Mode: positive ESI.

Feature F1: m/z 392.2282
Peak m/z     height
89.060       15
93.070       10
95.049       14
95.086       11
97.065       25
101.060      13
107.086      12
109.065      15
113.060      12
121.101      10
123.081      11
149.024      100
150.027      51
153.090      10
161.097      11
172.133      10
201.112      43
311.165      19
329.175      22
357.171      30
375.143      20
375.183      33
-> Ion C18H34NO8+, likely [M+NH4]+ of C18H30O8; structure open. Confidence 0.87. RT 6.8 min.
Annotated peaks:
  89.060 = C4H9O2+
  93.070 = C7H9+
  95.049 = C6H7O+
  95.086 = C7H11+
  97.065 = C6H9O+
  101.060 = C5H9O2+
  107.086 = C8H11+
  109.065 = C7H9O+
  113.060 = C6H9O2+
  121.101 = C9H13+
  123.081 = C8H11O+
  149.024 = C8H5O3+
  153.090 = C9H13O2+
  161.097 = C11H13O+
  172.133 = C9H18NO2+
  201.112 = C10H17O4+

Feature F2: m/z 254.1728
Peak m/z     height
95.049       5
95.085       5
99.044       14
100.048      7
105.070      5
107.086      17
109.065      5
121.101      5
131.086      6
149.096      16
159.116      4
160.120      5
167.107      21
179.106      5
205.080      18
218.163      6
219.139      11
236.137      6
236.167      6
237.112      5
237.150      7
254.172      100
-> Not annotated. RT 6.9 min.

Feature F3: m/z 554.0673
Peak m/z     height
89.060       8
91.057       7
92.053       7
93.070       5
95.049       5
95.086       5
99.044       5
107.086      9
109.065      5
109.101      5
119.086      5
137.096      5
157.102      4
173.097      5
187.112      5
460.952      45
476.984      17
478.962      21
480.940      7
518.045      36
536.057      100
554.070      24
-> Tentative formulas, best first: C28H21KNO7S+ (79% of fragment height). Losses from the precursor: H2O to 536.057, 2 H2O to 518.045. Low-mass fragments fit 109.101 C8H13+, 107.086 C8H11+, 99.044 C5H7O2+, 95.049 C6H7O+, 93.070 C7H9+, 89.060 C4H9O2+. RT 7.0 min.

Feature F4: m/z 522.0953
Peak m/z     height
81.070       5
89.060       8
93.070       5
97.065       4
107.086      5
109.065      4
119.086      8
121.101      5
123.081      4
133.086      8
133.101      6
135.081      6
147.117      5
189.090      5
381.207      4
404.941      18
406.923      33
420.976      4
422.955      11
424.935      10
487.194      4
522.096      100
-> Low-mass fragments fit 135.081 C9H11O+, 133.101 C10H13+, 133.086 C6H13O3+, 123.081 C8H11O+, 121.101 C9H13+, 119.086 C9H11+, 109.065 C7H9O+, 107.086 C8H11+, 97.065 C6H9O+, 93.070 C7H9+, 89.060 C4H9O2+, 81.070 C6H9+. Possible markers: 133.086 (polyethylene glycol unit), 89.060 (polyethylene glycol unit). RT 7.0 min.

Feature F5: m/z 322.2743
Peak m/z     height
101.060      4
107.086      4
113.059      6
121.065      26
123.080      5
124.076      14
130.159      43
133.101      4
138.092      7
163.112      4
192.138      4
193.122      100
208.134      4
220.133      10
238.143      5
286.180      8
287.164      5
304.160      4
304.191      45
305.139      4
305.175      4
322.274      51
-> Ion C20H36NO2+, likely [M+H]+ of C20H35NO2; structure open. Confidence 0.72. RT 7.1 min.
Annotated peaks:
  113.059 = C6H9O2+
  121.065 = C8H9O+
  123.080 = C8H11O+
  124.076 = C7H10NO+
  130.159 = C8H20N+
  138.092 = C8H12NO+
  163.112 = C11H15O+
  192.138 = C12H18NO+
  193.122 = C12H17O2+
  322.274 = C20H36NO2+ precursor

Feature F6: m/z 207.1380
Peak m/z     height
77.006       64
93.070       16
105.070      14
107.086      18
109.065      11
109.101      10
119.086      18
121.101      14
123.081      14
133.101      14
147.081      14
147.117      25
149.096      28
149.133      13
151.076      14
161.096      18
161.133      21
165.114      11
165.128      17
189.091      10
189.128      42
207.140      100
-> Losses from the precursor: H2O to 189.128, CH2O2 to 161.133, C2H6O to 161.096, C2H4O2 to 147.117. Low-mass fragments fit 165.128 C11H17O+, 161.133 C12H17+, 151.076 C9H11O2+, 149.133 C11H17+, 149.096 C10H13O+, 147.117 C11H15+, 133.101 C10H13+, 123.081 C8H11O+, 121.101 C9H13+, 119.086 C9H11+, 109.101 C8H13+, 109.065 C7H9O+, 107.086 C8H11+, 105.070 C8H9+, 93.070 C7H9+. RT 7.3 min.

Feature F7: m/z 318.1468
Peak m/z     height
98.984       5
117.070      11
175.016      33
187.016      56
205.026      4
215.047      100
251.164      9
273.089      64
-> Tentative formulas, best first: C14H25NO5P+ (92% of fragment height). Losses from the precursor: C2H7N to 273.089. Low-mass fragments fit 117.070 C9H9+. RT 7.4 min.

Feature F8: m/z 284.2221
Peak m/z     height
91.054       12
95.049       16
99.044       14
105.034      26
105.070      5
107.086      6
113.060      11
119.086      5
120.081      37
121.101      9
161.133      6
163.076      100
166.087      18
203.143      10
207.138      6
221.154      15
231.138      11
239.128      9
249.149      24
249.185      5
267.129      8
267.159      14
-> Ion formula probably C16H30NO3+. Much of the strong signal is not assigned to this ion. RT 7.6 min.

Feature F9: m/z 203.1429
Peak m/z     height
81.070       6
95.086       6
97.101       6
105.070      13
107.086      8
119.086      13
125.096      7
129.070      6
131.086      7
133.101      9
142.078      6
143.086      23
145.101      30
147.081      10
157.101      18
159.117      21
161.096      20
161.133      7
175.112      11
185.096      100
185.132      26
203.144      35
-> The ion is C14H19O+. Confidence 1.00. RT 7.7 min.
Annotated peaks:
  81.070 = C6H9+
  95.086 = C7H11+
  97.101 = C7H13+
  105.070 = C8H9+
  107.086 = C8H11+
  119.086 = C9H11+
  125.096 = C8H13O+
  129.070 = C10H9+
  131.086 = C10H11+
  133.101 = C10H13+
  143.086 = C11H11+
  145.101 = C11H13+
  147.081 = C10H11O+
  157.101 = C12H13+
  159.117 = C12H15+
  161.096 = C11H13O+
  161.133 = C12H17+
  175.112 = C12H15O+
  185.132 = C14H17+
  203.144 = C14H19O+ precursor

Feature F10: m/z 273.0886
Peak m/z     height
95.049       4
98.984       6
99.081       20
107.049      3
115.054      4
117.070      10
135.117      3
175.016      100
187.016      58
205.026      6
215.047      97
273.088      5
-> Ion formula probably C12H18O5P+. Confidence 0.78. RT 7.7 min.
Annotated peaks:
  98.984 = H4O4P+
  99.081 = C6H11O+
  115.054 = C9H7+
  117.070 = C9H9+
  175.016 = C6H8O4P+
  187.016 = C7H8O4P+
  205.026 = C7H10O5P+
  215.047 = C9H12O4P+
  273.088 = C12H18O5P+ precursor

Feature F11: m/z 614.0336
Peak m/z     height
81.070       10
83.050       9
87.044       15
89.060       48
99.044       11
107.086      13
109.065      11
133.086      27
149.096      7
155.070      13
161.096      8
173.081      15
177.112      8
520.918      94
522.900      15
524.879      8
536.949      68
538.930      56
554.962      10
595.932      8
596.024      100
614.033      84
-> Likely inorganic or metal-containing ion. Confidence 0.80. RT 7.7 min.

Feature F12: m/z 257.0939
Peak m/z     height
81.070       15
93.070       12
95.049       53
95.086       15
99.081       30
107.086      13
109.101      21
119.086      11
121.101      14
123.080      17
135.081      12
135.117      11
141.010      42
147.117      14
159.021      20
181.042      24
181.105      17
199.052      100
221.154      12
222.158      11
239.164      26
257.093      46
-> Tentative formulas, best first: C12H18O4P+ (86% of fragment height); C13H18ClO3+ (86% of fragment height). Low-mass fragments fit 147.117 C11H15+, 135.117 C10H15+, 135.081 C9H11O+, 123.080 C8H11O+, 121.101 C9H13+, 119.086 C9H11+, 109.101 C8H13+, 107.086 C8H11+, 99.081 C6H11O+, 95.086 C7H11+, 95.049 C6H7O+, 93.070 C7H9+, 81.070 C6H9+. RT 7.8 min.

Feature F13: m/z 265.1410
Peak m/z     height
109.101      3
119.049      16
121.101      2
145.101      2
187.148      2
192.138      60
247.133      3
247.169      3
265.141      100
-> Ion formula probably C13H22NaO4+. RT 7.9 min.

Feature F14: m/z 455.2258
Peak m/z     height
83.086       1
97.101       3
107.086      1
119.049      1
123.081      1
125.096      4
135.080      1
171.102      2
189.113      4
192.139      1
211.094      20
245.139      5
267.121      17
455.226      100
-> Ion formula probably C21H36NaO9+. RT 7.9 min.
Annotated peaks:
  97.101 = C7H13+
  107.086 = C8H11+
  125.096 = C8H13O+
  135.080 = C9H11O+
  171.102 = C9H15O3+
  189.113 = C9H17O4+
  211.094 = C9H16NaO4+
  245.139 = C12H21O5+
  267.121 = C12H20NaO5+
  455.226 = C21H36NaO9+ precursor

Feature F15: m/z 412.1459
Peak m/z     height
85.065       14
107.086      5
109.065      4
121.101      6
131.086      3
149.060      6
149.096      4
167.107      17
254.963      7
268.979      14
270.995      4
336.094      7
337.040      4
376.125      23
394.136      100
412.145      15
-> Tentative formulas, best first: C16H30NO7S2+ (94% of fragment height). Losses from the precursor: H2O to 394.136, 2 H2O to 376.125. Low-mass fragments fit 167.107 C10H15O2+, 121.101 C9H13+, 85.065 C5H9O+. RT 8.0 min.

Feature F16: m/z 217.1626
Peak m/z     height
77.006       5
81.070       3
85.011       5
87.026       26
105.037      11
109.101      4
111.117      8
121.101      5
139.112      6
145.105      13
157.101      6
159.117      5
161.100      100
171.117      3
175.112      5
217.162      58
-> Ion formula probably C12H25OS+. The call may need more than this one scan. Confidence 0.76. RT 8.2 min.
Annotated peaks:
  77.006 = C2H5OS+
  85.011 = C4H5S+
  87.026 = C4H7S+
  105.037 = C4H9OS+
  111.117 = C8H15+
  121.101 = C9H13+
  139.112 = C9H15O+
  145.105 = C8H17S+
  161.100 = C8H17OS+
  217.162 = C12H25OS+ precursor

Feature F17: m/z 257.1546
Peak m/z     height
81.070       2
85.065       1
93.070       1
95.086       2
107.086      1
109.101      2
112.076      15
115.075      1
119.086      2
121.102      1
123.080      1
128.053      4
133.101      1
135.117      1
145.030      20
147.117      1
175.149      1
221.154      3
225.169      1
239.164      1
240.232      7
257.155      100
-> Low-mass fragments fit 147.117 C11H15+, 135.117 C10H15+, 133.101 C10H13+, 121.102 C9H13+, 119.086 C9H11+, 109.101 C8H13+, 95.086 C7H11+, 93.070 C7H9+, 81.070 C6H9+. RT 8.2 min.

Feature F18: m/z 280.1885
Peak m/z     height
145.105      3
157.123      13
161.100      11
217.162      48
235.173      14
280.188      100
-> The ion is C14H27NNaO3+. This ion alone may not settle the call. RT 8.2 min.

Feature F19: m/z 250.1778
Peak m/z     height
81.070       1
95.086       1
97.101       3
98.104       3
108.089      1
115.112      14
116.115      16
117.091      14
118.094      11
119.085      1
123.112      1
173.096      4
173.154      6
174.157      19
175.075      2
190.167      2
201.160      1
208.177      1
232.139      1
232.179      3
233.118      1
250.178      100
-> The ion is C13H25NNaO2+. This ion alone may not settle the call. RT 8.2 min.

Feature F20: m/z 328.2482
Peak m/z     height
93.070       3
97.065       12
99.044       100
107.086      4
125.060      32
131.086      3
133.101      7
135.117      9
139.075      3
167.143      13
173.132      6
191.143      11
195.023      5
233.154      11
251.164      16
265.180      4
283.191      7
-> The ion is C18H34NO4+. This scan alone may not settle the call. Confidence 0.95. RT 8.3 min.
Annotated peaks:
  97.065 = C6H9O+
  99.044 = C5H7O2+
  125.060 = C7H9O2+
  133.101 = C10H13+
  135.117 = C10H15+
  167.143 = C11H19O+
  173.132 = C13H17+
  233.154 = C15H21O2+
  251.164 = C15H23O3+
  265.180 = C16H25O3+
  283.191 = C16H27O4+

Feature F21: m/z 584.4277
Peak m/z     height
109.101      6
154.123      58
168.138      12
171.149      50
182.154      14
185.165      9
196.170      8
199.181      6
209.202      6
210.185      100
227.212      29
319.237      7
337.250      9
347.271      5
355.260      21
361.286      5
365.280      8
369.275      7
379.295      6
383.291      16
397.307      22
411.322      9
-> Ion formula probably C31H58N3O7+. This ion alone may not settle the call. Confidence 0.56. RT 8.4 min.
Annotated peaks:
  109.101 = C8H13+
  154.123 = C9H16NO+
  168.138 = C10H18NO+
  171.149 = C9H19N2O+
  182.154 = C11H20NO+
  185.165 = C10H21N2O+
  196.170 = C12H22NO+
  199.181 = C11H23N2O+
  209.202 = C13H25N2+
  210.185 = C13H24NO+
  227.212 = C13H27N2O+
  319.237 = C19H31N2O2+
  347.271 = C21H35N2O2+
  355.260 = C19H35N2O4+
  361.286 = C22H37N2O2+
  365.280 = C21H37N2O3+
  369.275 = C20H37N2O4+
  379.295 = C22H39N2O3+
  383.291 = C21H39N2O4+
  397.307 = C22H41N2O4+
  411.322 = C23H43N2O4+

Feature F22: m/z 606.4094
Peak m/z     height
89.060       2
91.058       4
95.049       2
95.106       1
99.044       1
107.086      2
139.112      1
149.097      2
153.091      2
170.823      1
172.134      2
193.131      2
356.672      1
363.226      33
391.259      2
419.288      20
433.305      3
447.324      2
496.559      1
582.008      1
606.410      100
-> Ion formula probably C31H57N3NaO7+. Confidence 0.74. RT 8.6 min.
Annotated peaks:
  95.049 = C6H7O+
  107.086 = C8H11+
  149.097 = C10H13O+
  153.091 = C9H13O2+
  193.131 = C9H18N2NaO+
  363.226 = C18H32N2NaO4+
  391.259 = C22H35N2O4+
  419.288 = C22H40N2NaO4+
  606.410 = C31H57N3NaO7+ precursor

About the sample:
Source given for the study: environmental samples
Instrument: Q Exactive
Study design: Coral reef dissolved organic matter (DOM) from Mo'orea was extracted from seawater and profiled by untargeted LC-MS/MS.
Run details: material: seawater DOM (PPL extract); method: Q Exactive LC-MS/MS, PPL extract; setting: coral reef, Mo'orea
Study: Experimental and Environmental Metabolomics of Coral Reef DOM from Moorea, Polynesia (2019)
